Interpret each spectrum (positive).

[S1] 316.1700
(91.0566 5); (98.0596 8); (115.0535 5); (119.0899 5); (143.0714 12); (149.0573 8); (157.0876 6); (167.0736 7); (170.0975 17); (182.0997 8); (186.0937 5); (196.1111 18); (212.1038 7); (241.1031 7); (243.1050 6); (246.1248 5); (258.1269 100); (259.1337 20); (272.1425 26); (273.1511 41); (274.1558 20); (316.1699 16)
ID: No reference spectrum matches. Ranked ion formulas (unconfirmed): C22H22NO+ (score 0.80, explains 44%). The first would be C22H21NO as [M+H]+. Under C22H22NO+: main product ions: 272.1425 C20H18N+, 258.1269 C19H16N+, 170.0975 C12H12N+, 115.0535 C9H7+, 98.0596 C5H8NO+. Observed at 6.1 min.

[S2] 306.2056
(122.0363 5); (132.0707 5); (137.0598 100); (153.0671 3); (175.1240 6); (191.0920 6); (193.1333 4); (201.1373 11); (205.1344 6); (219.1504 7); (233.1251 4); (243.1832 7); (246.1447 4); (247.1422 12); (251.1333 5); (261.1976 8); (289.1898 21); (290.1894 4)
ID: Tentative composition C18H28NO3+. Class: Phenols. Observed at 6.2 min.
Peaks:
137.0598: C8H9O2+

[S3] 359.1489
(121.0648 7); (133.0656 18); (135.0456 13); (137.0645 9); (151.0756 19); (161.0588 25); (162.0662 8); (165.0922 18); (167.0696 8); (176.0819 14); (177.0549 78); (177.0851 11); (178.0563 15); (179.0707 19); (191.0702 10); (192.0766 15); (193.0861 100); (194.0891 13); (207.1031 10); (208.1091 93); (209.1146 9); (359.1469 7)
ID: Ion C20H23O6+, likely [M+H]+ of C20H22O6; structure open. Observed at 6.3 min.
Peaks:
359.1469: C20H23O6+ precursor
208.1091: C12H16O3+•
193.0861: C11H13O3+
191.0702: C11H11O3+
179.0707: C10H11O3+
177.0549: C10H9O3+
167.0696: C9H11O3+
151.0756: C9H11O2+
133.0656: C9H9O+
121.0648: C8H9O+
Candidates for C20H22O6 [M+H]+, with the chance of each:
COc1cc(C2Oc3cc(C(C)=O)ccc3OC2C)cc(OC)c1OC (in silico) 0.15
something else 0.85

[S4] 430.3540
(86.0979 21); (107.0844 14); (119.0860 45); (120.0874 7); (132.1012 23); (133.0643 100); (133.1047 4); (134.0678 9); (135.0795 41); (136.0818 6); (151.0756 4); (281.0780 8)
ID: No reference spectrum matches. Formula: undetermined. By mass alone: 119.0860 C9H11+. Observed at 6.3 min.

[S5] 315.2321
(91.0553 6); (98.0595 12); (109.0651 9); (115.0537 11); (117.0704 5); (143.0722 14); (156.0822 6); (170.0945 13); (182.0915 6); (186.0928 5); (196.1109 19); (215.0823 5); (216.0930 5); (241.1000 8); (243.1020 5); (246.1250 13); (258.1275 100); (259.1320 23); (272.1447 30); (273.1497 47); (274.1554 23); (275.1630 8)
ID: Tentative composition C21H31O2+. Some main peaks are unassigned, so the spectrum may be mixed. Observed at 6.7 min.

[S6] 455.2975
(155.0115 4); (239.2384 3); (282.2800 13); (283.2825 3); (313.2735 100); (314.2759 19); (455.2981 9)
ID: Tentatively the lipid LPE 16:0 (C21H44NO7P, [M+H]+). What was isolated is the M+1 isotope of that ion. Observed at 7.0 min.

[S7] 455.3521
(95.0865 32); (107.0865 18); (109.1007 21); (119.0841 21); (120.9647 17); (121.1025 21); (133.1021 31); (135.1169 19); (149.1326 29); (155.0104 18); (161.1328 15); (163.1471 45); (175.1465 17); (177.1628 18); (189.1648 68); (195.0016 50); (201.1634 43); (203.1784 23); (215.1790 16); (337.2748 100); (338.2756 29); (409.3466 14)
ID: Tentative composition C30H47O3+. Observed at 7.1 min.
Peaks:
409.3466: C29H45O+ (CH2O2 lost)
337.2748: C21H37O3+
215.1790: C16H23+
201.1634: C15H21+
189.1648: C14H21+
161.1328: C12H17+
149.1326: C11H17+
135.1169: C10H15+
133.1021: C10H13+
109.1007: C8H13+
107.0865: C8H11+
95.0865: C7H11+

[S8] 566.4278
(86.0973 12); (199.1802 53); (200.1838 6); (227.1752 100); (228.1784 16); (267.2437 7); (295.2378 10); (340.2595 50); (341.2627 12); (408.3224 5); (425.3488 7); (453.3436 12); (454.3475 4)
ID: Tentatively Viscumamide, CCC(C)C1NC(=O)C(CC(C)C)NC(=O)C(C(C)CC)NC(=O)C(CC(C)C)NC(=O)C(CC(C)C)NC1=O or a related isomer (C30H55N5O5, [M+H]+). Class: Carboxylic acids and derivatives. Observed at 7.2 min.
Peaks:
453.3436: C24H45N4O4+
425.3488: C23H45N4O3+
408.3224: C23H42N3O3+
340.2595: C18H34N3O3+
295.2378: C17H31N2O2+
267.2437: C16H31N2O+
227.1752: C12H23N2O2+
199.1802: C11H23N2O+
86.0973: C5H12N+
Candidates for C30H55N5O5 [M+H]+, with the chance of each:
CC(C)CC1NC(=O)C(CC(C)C)NC(=O)C(CC(C)C)NC(=O)C(CC(C)C)NC(=O)C(CC(C)C)NC1=O 0.19
Viscumamide, CCC(C)C1NC(=O)C(CC(C)C)NC(=O)C(C(C)CC)NC(=O)C(CC(C)C)NC(=O)C(CC(C)C)NC1=O 0.13
Clavatustide C, CCC(C)C1NC(=O)C(CC(C)C)NC(=O)C(CC(C)C)NC(=O)C(CC(C)C)NC(=O)C(C(C)CC)NC1=O 0.07
Cyclo-(L-Ile-Leu-Leu-Leu-Leu), CCC(C)C1NC(=O)C(CC(C)C)NC(=O)C(CC(C)C)NC(=O)C(CC(C)C)NC(=O)C(CC(C)C)NC1=O 0.07
something else 0.54

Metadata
Source given for the study: food metagenome
Instrument: maXis
Material: Milk_chocolate_candy_plain
Food description: aztec chocolate dome
Method: C18 RP-UHPLC, positive mode LC-MS/MS, Bruker maXis Impact
Extract: ethanol
Study: GFOP - Food - Plate22 grain complex
Keywords: Global FoodOmics, GFOP, grain, complex, metabolome, microbiome
